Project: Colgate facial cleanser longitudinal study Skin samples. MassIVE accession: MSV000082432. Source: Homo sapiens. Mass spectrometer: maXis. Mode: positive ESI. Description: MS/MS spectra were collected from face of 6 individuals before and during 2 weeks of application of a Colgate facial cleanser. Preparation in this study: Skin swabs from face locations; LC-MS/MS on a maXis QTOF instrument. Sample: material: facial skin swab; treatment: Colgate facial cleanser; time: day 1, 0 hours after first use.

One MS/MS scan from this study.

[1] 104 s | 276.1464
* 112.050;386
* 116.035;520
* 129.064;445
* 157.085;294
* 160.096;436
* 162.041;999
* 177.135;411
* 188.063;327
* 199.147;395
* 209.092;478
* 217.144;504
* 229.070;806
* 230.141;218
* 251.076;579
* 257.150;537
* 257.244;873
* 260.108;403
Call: Mass differences fit CH2O2 to 230.141. Fragments with one fitting formula: 116.035 C4H6NO3+.
